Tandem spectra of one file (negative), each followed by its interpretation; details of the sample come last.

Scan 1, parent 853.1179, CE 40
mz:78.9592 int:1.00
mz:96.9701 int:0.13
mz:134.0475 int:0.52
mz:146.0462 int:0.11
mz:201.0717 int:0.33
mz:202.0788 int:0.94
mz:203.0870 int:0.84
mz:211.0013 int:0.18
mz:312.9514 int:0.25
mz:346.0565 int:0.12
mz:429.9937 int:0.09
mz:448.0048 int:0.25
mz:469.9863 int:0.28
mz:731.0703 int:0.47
Fragments with one fitting formula: 146.0462 C5H8NO4-, 134.0475 C5H4N5-. tR 5.3 min.

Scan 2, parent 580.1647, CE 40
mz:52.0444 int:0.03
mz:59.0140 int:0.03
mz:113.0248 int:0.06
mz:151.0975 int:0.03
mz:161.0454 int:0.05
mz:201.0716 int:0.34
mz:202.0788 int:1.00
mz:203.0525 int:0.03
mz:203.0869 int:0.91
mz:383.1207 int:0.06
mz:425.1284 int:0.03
Fragments with one fitting formula: 161.0454 C6H9O5-, 113.0248 C5H5O3-. Candidate ion formulas, none certain: C30H30NO9S-, score 0.27. tR 5.1 min.

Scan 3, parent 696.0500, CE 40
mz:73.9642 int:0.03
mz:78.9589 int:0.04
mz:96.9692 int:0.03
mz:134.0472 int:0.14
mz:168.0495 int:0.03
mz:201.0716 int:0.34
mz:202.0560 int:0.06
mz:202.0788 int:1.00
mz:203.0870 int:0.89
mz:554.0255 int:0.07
Fragments with one fitting formula: 134.0472 C5H4N5-. Candidate ion formulas, none certain: C23H20N7O15P2-, score 0.21. tR 5.2 min.

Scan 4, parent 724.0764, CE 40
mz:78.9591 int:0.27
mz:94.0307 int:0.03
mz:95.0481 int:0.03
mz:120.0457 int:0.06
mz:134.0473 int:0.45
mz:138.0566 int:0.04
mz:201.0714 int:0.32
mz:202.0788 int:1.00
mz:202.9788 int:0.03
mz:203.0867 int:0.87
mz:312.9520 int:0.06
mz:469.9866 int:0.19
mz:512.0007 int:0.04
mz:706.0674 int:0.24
Precursor loses H2O to 706.0674. Fragments with one fitting formula: 134.0473 C5H4N5-. tR 5.3 min.

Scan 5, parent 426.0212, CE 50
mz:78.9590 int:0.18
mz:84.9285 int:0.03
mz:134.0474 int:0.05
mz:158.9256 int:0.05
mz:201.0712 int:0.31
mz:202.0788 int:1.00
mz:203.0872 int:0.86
Fragments with one fitting formula: 134.0474 C5H4N5-. Candidate ion formulas, none certain: C21H13ClNO5S-, score 0.09. tR 5.3 min.

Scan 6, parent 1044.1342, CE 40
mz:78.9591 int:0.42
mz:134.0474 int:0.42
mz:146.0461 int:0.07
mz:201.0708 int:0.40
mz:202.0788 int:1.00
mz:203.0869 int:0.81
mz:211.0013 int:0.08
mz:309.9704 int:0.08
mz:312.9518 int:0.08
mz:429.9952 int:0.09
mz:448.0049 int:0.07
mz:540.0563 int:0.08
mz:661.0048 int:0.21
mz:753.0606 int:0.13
Fragments with one fitting formula: 146.0461 C5H8NO4-, 134.0474 C5H4N5-. tR 5.3 min.

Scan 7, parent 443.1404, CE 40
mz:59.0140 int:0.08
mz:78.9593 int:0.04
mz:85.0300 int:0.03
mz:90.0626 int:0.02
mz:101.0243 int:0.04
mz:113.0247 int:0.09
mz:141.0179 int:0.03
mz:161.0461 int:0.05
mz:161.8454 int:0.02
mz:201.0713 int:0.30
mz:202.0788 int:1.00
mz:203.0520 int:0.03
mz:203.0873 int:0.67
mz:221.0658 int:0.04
Fragments with one fitting formula: 113.0247 C5H5O3-, 59.0140 C2H3O2-. tR 5.1 min.

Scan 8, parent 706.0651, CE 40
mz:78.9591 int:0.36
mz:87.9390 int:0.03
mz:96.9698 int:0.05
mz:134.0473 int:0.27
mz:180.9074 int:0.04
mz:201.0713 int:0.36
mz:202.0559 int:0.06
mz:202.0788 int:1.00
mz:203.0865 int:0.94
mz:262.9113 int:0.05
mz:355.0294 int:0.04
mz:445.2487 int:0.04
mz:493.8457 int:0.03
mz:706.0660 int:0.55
Candidate ion formulas, none certain: C19H26N5O20P2-, score 0.77. The first would be C19H27N5O20P2 as [M-H]-. Assuming C19H26N5O20P2-: fragments: 134.0473 C5H4N5-, 96.9698 H2O4P-, 78.9591 O3P-. tR 5.3 min.

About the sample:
Mass spectrometer: Thermo Orbitrap Exploris 120
Sample: run type: pooled QC; chromatography: HILIC; Atlantis Premier BEH Z-HILIC Column (2.1 × 100 mm, 1.7 μm); material: Tumor cells
Project: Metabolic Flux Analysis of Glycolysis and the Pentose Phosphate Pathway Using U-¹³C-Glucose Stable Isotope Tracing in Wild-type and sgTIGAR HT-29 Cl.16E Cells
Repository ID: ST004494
